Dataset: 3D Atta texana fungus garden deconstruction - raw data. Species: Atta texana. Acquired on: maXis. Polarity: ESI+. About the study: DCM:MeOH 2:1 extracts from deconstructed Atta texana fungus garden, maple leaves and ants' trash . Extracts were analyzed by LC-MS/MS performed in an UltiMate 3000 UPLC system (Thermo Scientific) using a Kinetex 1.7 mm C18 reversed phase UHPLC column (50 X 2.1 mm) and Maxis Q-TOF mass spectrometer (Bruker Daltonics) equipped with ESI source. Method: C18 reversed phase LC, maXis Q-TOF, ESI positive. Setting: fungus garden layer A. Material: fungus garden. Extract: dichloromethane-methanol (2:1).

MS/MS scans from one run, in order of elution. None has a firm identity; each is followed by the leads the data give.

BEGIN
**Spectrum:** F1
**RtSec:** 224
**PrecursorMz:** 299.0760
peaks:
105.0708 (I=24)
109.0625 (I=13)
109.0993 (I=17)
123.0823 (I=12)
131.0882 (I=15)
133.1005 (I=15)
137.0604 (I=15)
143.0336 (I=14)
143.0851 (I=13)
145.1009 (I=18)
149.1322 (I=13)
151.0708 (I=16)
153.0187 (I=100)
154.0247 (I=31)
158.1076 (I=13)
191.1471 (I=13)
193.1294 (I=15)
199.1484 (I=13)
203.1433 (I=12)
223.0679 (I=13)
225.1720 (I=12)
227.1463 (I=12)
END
Best ion formula, uncertain: C13H15O8+.

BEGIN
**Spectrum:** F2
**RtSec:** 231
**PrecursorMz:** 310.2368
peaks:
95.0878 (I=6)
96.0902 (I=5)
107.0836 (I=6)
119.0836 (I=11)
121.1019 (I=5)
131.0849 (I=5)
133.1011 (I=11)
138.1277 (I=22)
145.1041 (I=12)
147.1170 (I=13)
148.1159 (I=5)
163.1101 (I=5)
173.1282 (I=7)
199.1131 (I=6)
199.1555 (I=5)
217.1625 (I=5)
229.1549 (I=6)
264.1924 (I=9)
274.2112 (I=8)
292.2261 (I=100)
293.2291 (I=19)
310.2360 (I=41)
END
C18H32NO3+; most likely C18H31NO3 as [M+H]+. No structure assigned. (p = 0.80).
Annotated peaks: 310.2360 C18H32NO3+ precursor | 292.2261 C18H30NO2+ (H2O lost) | 147.1170 C11H15+ | 138.1277 C9H16N+ | 133.1011 C10H13+ | 131.0849 C10H11+ | 121.1019 C9H13+

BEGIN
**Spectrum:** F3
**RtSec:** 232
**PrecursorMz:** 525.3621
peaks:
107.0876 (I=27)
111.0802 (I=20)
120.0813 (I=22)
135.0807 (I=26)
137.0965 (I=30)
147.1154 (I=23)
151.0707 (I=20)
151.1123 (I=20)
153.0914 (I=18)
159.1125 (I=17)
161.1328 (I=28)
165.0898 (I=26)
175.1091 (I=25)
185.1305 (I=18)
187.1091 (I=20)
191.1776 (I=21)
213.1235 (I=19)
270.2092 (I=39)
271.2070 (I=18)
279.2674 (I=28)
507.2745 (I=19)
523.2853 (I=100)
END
Low-mass fragments fit 161.1328 C12H17+, 153.0914 C9H13O2+, 151.1123 C10H15O+, 137.0965 C9H13O+, 135.0807 C9H11O+, 120.0813 C8H10N+.

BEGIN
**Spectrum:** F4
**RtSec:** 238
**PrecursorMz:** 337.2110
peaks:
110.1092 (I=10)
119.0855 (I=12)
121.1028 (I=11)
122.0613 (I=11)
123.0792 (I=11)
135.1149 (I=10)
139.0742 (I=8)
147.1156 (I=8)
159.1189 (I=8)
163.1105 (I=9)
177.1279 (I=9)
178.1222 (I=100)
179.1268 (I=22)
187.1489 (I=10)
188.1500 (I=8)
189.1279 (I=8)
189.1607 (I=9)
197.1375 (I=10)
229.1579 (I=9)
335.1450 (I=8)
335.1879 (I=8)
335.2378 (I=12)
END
Best ion formula, uncertain: C16H30N2NaO4+. This scan alone may not settle the call. (p = 0.73).
Annotated peaks: 189.1279 C13H17O+ | 187.1489 C14H19+ | 178.1222 C11H16NO+ | 177.1279 C12H17O+ | 119.0855 C9H11+

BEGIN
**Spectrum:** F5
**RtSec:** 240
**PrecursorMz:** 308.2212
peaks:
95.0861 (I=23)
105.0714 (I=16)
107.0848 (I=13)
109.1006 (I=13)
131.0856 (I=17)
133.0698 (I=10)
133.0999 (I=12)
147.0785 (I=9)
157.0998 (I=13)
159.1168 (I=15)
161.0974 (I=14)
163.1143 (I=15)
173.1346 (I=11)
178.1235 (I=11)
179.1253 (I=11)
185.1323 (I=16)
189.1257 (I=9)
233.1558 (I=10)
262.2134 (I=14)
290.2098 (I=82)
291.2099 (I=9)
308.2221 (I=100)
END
The ion is C18H30NO3+.

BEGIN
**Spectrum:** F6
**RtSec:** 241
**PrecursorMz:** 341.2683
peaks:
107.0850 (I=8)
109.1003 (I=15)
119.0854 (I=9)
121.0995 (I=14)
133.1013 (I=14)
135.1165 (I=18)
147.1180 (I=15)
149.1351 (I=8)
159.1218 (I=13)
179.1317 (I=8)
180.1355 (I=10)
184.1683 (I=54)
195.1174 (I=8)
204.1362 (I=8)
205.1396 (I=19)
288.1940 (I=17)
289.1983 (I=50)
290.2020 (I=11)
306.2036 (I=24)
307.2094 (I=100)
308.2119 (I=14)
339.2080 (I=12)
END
Best ion formula, uncertain: C20H37O4+. Much of the strong signal is not assigned to this ion.

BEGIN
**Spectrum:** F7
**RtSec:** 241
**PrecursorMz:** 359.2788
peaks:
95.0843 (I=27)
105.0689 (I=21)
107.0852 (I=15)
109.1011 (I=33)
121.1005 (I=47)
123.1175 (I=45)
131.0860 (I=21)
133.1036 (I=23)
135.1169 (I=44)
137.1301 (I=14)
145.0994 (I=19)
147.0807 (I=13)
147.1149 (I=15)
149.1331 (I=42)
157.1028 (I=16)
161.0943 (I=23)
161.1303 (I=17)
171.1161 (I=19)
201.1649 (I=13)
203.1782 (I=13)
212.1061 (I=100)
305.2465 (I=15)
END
Best ion formula, uncertain: C20H39O5+.

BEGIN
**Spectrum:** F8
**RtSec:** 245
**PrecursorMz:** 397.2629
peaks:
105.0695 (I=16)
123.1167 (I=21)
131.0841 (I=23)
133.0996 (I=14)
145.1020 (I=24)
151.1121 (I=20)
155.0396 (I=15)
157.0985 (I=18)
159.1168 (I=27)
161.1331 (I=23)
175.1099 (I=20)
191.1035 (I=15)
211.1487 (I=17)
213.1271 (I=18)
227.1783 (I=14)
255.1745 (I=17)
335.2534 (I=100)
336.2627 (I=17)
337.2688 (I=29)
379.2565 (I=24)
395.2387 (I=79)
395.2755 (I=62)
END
Low-mass fragments fit 161.1331 C12H17+, 159.1168 C12H15+, 151.1121 C10H15O+, 123.1167 C9H15+, 105.0695 C8H9+.

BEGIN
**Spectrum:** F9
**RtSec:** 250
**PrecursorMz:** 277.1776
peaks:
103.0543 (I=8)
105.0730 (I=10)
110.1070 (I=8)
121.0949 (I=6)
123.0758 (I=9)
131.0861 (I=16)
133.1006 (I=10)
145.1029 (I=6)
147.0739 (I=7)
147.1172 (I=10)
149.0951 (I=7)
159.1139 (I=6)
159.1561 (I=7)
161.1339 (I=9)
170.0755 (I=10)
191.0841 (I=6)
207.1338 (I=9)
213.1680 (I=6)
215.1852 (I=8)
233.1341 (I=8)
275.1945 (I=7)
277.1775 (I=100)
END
Best ion formula, uncertain: C15H26NaO3+. This scan alone may not settle the call.

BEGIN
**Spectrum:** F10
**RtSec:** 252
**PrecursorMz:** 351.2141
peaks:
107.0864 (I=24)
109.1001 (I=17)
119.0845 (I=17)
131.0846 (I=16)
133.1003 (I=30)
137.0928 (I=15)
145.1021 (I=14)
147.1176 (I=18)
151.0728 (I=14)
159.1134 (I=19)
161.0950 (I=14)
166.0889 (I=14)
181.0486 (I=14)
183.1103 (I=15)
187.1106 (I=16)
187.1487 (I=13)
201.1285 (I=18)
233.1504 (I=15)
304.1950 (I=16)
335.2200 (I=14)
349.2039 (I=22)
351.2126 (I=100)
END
Best ion formula, uncertain: C18H32NaO5+. This spectrum alone may not be enough to confirm it.

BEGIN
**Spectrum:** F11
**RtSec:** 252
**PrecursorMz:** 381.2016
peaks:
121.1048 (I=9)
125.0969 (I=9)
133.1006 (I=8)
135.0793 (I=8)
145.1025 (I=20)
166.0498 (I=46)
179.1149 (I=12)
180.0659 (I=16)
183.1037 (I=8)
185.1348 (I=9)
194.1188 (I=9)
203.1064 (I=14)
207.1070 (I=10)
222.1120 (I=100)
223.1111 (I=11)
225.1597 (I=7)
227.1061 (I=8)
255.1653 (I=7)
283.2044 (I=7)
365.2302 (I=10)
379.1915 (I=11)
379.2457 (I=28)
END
Best ion formula, uncertain: C19H29N2O6+. (p = 0.60).
Annotated peaks: 225.1597 C12H21N2O2+ | 223.1111 C16H15O+ | 222.1120 C12H16NO3+ | 203.1064 C13H15O2+ | 180.0659 C9H10NO3+ | 166.0498 C8H8NO3+ | 135.0793 C9H11O+ | 133.1006 C10H13+ | 125.0969 C8H13O+

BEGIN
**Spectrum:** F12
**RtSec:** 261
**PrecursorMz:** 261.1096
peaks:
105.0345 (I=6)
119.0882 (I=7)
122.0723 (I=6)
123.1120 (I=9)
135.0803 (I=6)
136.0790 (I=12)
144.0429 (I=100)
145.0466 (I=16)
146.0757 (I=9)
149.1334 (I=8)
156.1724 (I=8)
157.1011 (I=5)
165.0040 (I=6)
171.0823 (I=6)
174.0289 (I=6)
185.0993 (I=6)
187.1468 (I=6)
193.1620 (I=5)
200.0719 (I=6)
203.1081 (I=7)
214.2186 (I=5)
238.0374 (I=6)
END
The ion is C13H18NaO4+. This ion alone may not settle the call.

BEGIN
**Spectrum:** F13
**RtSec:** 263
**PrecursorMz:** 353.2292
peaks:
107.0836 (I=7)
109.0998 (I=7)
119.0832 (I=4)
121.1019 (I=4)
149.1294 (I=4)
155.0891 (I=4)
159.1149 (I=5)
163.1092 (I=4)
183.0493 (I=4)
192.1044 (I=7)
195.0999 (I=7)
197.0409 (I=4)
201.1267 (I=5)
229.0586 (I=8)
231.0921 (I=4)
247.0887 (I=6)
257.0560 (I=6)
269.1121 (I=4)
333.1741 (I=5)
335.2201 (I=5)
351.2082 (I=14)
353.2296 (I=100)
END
Neutral losses: H2O to 335.2201. Low-mass fragments fit 121.1019 C9H13+.

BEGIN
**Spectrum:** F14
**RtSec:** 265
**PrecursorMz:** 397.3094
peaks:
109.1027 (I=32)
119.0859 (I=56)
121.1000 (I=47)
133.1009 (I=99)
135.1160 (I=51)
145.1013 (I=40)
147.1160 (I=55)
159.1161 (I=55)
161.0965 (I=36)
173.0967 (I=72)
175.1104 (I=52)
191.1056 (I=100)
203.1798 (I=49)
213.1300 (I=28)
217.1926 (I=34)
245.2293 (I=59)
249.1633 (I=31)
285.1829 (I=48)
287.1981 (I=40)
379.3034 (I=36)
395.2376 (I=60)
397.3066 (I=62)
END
Candidate ion formulas, none certain: C27H41O2+, score 0.65. Assuming C27H41O2+: peaks explained: 203.1798 C15H23+, 191.1056 C12H15O2+, 173.0967 C12H13O+, 161.0965 C11H13O+, 159.1161 C12H15+, 147.1160 C11H15+, 145.1013 C11H13+, 135.1160 C10H15+, 133.1009 C10H13+, 119.0859 C9H11+.

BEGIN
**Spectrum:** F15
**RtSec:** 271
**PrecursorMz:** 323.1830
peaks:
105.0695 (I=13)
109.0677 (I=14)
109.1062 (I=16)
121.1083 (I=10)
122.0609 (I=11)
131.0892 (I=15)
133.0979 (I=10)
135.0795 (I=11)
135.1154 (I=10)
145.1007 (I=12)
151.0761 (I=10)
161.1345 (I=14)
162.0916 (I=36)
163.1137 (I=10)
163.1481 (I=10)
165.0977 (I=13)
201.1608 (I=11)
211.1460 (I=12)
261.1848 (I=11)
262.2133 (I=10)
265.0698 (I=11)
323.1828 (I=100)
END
Low-mass fragments fit 163.1481 C12H19+, 145.1007 C11H13+, 105.0695 C8H9+.
